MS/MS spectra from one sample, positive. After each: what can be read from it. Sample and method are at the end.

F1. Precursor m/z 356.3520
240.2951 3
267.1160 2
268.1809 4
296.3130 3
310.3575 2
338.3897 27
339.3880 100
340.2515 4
The ion is C22H46NO2+. Elutes at 45.4 min.

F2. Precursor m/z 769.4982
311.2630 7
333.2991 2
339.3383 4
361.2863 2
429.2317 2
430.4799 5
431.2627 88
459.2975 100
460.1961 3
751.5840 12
Tentative composition C40H75NaO10P+. Elutes at 44.8 min.

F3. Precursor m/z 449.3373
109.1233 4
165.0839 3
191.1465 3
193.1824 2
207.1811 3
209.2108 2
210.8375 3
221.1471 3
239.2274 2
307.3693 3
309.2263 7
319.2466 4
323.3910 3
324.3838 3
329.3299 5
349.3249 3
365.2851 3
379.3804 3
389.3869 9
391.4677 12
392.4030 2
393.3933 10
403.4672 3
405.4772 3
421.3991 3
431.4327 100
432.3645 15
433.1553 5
Tentative composition C26H45N2O4+. A better scan would help confirm this. Much of the strong signal is not assigned to this ion. Elutes at 45.2 min.

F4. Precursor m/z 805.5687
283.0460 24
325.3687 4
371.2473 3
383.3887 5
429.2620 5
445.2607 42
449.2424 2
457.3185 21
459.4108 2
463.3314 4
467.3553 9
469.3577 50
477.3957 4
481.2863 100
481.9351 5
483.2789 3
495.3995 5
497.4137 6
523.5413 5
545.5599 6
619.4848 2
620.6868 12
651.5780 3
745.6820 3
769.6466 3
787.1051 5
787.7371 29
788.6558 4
Tentative composition C42H82N2O10P+. Elutes at 45.5 min.

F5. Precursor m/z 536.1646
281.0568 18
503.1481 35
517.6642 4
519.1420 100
Reads as siloxane background ion. A better scan would help confirm this. Elutes at 45.7 min.

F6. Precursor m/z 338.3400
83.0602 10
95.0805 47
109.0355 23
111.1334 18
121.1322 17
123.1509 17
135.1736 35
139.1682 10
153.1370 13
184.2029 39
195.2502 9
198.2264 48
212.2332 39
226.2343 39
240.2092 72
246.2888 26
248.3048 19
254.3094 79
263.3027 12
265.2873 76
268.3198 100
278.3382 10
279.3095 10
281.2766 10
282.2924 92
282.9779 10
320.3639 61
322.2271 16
Tentative composition C22H44NO+. A better scan would help confirm this. Much of the strong signal is not assigned to this ion. Elutes at 45.5 min.

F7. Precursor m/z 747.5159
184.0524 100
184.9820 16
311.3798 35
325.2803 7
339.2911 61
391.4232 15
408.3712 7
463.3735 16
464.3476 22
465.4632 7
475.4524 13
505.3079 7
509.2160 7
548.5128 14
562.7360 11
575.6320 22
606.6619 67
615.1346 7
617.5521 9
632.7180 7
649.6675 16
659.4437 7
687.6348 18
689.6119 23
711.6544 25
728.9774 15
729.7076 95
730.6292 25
Tentative composition C40H76O10P+. Elutes at 44.9 min.

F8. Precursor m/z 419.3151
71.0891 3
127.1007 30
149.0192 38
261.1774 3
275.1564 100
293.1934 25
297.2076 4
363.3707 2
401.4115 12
Tentative composition C26H43O4+. A better scan would help confirm this. Much of the strong signal is not assigned to this ion. Elutes at 45.3 min.

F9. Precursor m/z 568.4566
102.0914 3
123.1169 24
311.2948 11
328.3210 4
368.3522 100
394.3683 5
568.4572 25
Ion C33H62NO6+, likely [M+H]+ of C33H61NO6; structure open. Elutes at 45.1 min.
Possible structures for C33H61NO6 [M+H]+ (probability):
  CCCCCCCCCCCCCCCCCC(=O)OCCN1C(C)(C)CC(OC(=O)CCC(=O)O)CC1(C)C (in silico) (21%)
  none of these (79%)
Peaks:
  568.4572 C33H62NO6+ (precursor)
  394.3683 C25H48NO2+
  368.3522 C23H46NO2+
  311.2948 C20H39O2+
  123.1169 C9H15+

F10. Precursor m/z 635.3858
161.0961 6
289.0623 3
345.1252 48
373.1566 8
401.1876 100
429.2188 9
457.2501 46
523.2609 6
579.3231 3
Ranked ion formulas (unconfirmed): C39H56O5P+, score 0.28. Elutes at 45.0 min.

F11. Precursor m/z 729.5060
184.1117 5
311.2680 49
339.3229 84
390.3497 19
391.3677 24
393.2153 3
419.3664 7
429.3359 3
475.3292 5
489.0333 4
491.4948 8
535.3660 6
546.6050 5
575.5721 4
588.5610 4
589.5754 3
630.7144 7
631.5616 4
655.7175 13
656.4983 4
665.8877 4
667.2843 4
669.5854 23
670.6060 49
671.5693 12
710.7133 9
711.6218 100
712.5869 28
Tentative composition C40H74O9P+. A better scan would help confirm this. Much of the strong signal is not assigned to this ion. Elutes at 45.1 min.

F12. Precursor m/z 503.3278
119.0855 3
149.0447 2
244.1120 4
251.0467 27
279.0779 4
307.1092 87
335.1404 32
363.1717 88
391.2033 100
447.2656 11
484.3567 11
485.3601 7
Tentatively bis(2,4-ditert-butylphenyl) ethyl phosphate, CCOP(=O)(Oc1ccc(C(C)(C)C)cc1C(C)(C)C)Oc1ccc(C(C)(C)C)cc1C(C)(C)C (C30H47O4P, [M+H]+). Class: Organic phosphoric acids and derivatives. Elutes at 45.3 min.
Possible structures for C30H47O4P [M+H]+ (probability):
  bis(2,4-ditert-butylphenyl) ethyl phosphate, CCOP(=O)(Oc1ccc(C(C)(C)C)cc1C(C)(C)C)Oc1ccc(C(C)(C)C)cc1C(C)(C)C (64%)
  none of these (36%)
Peaks:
  447.2656 C26H40O4P+
  391.2033 C22H32O4P+
  363.1717 C20H28O4P+
  335.1404 C18H24O4P+
  307.1092 C16H20O4P+
  279.0779 C14H16O4P+
  251.0467 C12H12O4P+

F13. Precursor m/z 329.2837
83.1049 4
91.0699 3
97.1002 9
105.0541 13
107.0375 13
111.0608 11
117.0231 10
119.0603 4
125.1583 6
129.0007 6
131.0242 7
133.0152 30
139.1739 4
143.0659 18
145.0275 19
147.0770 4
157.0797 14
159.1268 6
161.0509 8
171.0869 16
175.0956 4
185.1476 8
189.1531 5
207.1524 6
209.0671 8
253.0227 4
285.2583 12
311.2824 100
The ion is C23H37O+. A better scan would help confirm this. Much of the strong signal is not assigned to this ion. Elutes at 45.4 min.

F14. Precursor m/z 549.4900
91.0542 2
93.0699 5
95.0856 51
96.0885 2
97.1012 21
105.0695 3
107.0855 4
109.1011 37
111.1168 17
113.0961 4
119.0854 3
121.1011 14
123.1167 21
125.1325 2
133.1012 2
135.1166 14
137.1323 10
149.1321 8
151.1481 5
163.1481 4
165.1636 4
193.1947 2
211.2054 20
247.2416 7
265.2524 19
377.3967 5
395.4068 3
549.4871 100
Ion C35H65O4+, likely [M+H-H2O]+ of C35H66O5; structure open. Class: Glycerolipids. Elutes at 45.4 min.
Peaks:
  549.4871 C35H65O4+ (precursor)
  265.2524 C18H33O+
  247.2416 C18H31+
  211.2054 C14H27O+
  193.1947 C14H25+
  165.1636 C12H21+
  163.1481 C12H19+
  151.1481 C11H19+
  149.1321 C11H17+
  137.1323 C10H17+
  135.1166 C10H15+
  125.1325 C9H17+
  123.1167 C9H15+
  121.1011 C9H13+
  119.0854 C9H11+
  113.0961 C7H13O+
  111.1168 C8H15+
  109.1011 C8H13+
  107.0855 C8H11+
  105.0695 C8H9+
  97.1012 C7H13+
  95.0856 C7H11+
  93.0699 C7H9+
  91.0542 C7H7+

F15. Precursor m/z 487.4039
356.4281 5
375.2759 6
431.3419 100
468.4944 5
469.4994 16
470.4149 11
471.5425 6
Tentative composition C34H51N2+. Elutes at 45.4 min.
Peaks:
  431.3419 C30H43N2+

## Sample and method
Organism or sample type: Homo sapiens
MS platform: LTQ Orbitrap Velos
Time: 12 h
Treatment: icMERS-CoV infection
Extract: MPLEx chloroform/methanol, lipid phase
Material: primary human airway epithelial cells
Method: lipidomics, positive mode, LC-MS/MS, LTQ Orbitrap Velos
Dataset: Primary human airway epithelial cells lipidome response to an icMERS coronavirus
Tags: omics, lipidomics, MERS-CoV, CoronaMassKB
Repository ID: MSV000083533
